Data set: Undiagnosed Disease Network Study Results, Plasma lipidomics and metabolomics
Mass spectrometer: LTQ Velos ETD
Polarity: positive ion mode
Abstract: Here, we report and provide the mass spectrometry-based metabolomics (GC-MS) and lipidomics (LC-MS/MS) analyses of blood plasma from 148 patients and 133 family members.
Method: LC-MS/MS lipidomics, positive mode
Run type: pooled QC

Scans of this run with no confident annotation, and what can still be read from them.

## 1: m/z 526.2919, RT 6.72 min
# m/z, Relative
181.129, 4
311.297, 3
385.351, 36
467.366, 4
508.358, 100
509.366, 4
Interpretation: Ion formula C27H45NO7P+; adduct and structure open. This scan alone may not settle the call.

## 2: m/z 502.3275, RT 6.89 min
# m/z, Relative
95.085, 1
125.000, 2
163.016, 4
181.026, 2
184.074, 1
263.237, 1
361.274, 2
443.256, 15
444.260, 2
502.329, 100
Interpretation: Best ion formula, uncertain: C26H49NO6P+.
Peak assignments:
  125.000 = C2H6O4P+
  163.016 = C5H8O4P+
  181.026 = C5H10O5P+
  184.074 = C5H15NO4P+
  361.274 = C23H37O3+
  443.256 = C23H40O6P+ loss of C3H9N
  502.329 = C26H49NO6P+ precursor

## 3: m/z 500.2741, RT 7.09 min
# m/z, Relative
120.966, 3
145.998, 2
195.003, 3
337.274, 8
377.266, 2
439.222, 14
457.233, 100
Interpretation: Tentatively the lipid LPE 18:2 (C23H44NO7P, [M+Na]+).
Peak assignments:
  337.274 = C21H37O3+
  439.222 = C21H37NaO6P+ loss of C2H7NO
  457.233 = C21H39NaO7P+ loss of C2H5N

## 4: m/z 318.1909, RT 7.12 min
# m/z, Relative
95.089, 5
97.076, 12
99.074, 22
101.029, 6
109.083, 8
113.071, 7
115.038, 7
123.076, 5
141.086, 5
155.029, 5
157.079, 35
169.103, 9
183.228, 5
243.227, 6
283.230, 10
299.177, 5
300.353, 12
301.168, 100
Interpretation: Best ion formula, uncertain: C15H28NO6+. This scan alone may not settle the call.

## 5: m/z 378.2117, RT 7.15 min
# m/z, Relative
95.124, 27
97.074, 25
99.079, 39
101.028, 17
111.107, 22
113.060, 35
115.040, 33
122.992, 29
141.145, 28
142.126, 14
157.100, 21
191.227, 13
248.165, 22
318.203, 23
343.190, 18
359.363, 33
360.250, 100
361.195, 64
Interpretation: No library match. Formula: undetermined. Low-mass fragments fit 113.060 C6H9O2+.

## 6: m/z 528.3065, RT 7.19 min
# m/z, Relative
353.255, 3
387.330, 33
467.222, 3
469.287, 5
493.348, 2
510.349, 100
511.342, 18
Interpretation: Ion formula C27H47NO7P+; adduct and structure open. This scan alone may not settle the call. Much of the strong signal is not assigned to this ion.

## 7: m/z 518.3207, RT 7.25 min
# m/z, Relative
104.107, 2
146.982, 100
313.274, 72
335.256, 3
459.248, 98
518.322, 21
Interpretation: Tentatively the lipid LPC 16:0 (C24H50NO7P, [M+Na]+).
Peak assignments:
  146.982 = C2H5NaO4P+
  313.274 = C19H37O3+
  459.248 = C21H41NaO7P+ loss of C3H9N
  518.322 = C24H50NNaO7P+ precursor

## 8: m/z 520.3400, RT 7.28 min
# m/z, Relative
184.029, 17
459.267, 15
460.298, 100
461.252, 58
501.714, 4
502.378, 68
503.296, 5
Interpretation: Ion formula C26H51NO7P+; adduct and structure open. This scan alone may not settle the call.

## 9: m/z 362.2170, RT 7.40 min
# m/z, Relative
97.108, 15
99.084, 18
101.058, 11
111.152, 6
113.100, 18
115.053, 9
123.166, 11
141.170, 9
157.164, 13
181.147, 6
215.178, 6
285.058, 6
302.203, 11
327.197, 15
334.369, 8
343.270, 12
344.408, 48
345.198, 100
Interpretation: Ion formula C17H32NO7+; adduct and structure open. This scan alone may not settle the call.

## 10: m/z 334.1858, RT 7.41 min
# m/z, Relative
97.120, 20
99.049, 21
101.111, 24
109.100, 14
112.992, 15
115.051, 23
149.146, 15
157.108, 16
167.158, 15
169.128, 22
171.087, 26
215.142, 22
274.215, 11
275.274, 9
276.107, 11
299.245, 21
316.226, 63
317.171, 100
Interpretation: Ion formula C15H28NO7+; adduct and structure open. This scan alone may not settle the call.

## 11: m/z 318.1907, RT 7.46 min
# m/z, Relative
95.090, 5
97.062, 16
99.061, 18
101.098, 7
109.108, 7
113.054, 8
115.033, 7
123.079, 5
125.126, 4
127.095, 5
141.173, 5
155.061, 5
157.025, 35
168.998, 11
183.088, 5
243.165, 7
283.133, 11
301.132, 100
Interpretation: Ion formula C15H28NO6+; adduct and structure open. This scan alone may not settle the call. Much of the strong signal is not assigned to this ion.

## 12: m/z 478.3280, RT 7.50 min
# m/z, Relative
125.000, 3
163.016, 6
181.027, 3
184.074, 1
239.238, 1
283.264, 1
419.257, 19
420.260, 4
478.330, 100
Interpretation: Ion formula C24H49NO6P+; adduct and structure open.

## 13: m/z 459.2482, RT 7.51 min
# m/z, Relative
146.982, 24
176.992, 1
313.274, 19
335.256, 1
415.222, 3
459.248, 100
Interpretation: [M+Na]+ of C21H41O7P; a weak lead is C=COP(=O)(O)OCC(O)COC(=O)CCCCCCCCCCCCCCC or something close to it. Likely class: Glycerophospholipids.
Peak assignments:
  146.982 = C2H5NaO4P+
  313.274 = C19H37O3+
  415.222 = C19H37NaO6P+ loss of C2H4O
  459.248 = C21H41NaO7P+ precursor
Possible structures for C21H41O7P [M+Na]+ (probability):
  C=COP(=O)(O)OCC(O)COC(=O)CCCCCCCCCCCCCCC: 25%
  CCCCCCCCCCCCCCCC(=O)OCC(O)COP1(=O)OCCO1 (in silico): 10%
  something else: 65%

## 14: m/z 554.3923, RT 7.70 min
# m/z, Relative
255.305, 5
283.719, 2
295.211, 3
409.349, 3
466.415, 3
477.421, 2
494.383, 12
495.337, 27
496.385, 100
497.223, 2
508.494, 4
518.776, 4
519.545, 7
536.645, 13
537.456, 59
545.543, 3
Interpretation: Best ion formula, uncertain: C26H57N3O7P+. This scan alone may not settle the call.
Peak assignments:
  255.305 = C18H39+
  496.385 = C24H55N3O5P+ loss of C2H2O2

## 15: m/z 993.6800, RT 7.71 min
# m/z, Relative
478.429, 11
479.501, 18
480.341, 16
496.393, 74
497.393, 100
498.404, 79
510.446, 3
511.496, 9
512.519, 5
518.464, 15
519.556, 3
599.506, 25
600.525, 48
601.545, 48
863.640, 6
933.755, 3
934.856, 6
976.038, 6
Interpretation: Best ion formula, uncertain: C48H101N2O14P2+. What was isolated is the M+2 isotope of that ion.

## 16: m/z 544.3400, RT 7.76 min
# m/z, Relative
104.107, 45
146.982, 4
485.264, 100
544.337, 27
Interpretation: Best ion formula, uncertain: C28H51NO7P+.

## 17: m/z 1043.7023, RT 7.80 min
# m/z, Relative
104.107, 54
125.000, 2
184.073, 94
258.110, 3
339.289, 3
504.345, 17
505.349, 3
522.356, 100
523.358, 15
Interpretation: Ion formula C52H105N2O14P2+; adduct and structure open. Likely class: Glycerophospholipids.
Peak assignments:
  104.107 = C5H14NO+
  184.073 = C5H15NO4P+

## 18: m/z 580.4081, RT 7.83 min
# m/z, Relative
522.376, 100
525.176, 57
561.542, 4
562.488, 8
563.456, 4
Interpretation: Best ion formula, uncertain: C28H59N3O7P+. This scan alone may not settle the call.

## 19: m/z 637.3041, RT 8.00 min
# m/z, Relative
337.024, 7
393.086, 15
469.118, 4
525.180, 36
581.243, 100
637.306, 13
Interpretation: Best ion formula, uncertain: C33H51O8P2+. Another ion of the same compound would help confirm this.
Peak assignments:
  337.024 = C11H15O8P2+
  393.086 = C15H23O8P2+
  469.118 = C21H27O8P2+
  525.180 = C25H35O8P2+
  581.243 = C29H43O8P2+ loss of C4H8
  637.306 = C33H51O8P2+ precursor

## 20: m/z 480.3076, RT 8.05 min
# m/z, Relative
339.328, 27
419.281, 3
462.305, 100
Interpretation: Best ion formula, uncertain: C23H47NO7P+. This scan alone may not settle the call. Much of the strong signal is not assigned to this ion.

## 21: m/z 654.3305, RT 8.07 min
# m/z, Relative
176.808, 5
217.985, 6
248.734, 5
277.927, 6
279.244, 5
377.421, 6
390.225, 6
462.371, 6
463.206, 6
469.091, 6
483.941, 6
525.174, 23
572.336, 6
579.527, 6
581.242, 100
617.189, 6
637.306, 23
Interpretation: Best ion formula, uncertain: C33H54NO8P2+.
Peak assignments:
  462.371 = C32H48NO+
  581.242 = C29H43O8P2+ loss of C4H11N
  637.306 = C33H51O8P2+ loss of NH3
Possible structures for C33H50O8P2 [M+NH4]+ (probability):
  CC(C)(C)c1ccc(OP2(=O)OCC3(CO2)COP(=O)(Oc2ccc(C(C)(C)C)cc2C(C)(C)C)OC3)c(C(C)(C)C)c1: 33%
  something else: 67%

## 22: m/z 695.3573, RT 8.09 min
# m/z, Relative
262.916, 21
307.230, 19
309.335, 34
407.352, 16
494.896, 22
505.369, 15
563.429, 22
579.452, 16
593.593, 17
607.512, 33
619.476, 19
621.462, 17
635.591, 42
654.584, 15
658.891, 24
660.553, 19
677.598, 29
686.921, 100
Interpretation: Best ion formula, uncertain: C35H57N2O8P2+. Another ion of the same compound would help confirm this. Much of the strong signal is not assigned to this ion.

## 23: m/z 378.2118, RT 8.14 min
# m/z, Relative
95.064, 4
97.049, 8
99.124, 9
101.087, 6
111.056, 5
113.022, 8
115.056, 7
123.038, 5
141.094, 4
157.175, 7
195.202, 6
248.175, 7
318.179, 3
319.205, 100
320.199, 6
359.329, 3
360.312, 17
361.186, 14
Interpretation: Best ion formula, uncertain: C17H32NO8+. This scan alone may not settle the call. Much of the strong signal is not assigned to this ion.

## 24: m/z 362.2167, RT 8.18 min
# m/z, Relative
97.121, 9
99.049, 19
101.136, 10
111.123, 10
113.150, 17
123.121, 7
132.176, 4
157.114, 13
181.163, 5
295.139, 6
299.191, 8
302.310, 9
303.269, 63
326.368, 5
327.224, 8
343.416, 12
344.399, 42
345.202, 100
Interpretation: Ion formula C17H32NO7+; adduct and structure open. This scan alone may not settle the call. Much of the strong signal is not assigned to this ion.

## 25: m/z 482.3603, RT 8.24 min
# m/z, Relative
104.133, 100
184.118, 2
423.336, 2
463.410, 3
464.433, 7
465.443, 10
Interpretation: Ion formula C24H53NO6P+; adduct and structure open. This scan alone may not settle the call. Much of the strong signal is not assigned to this ion.
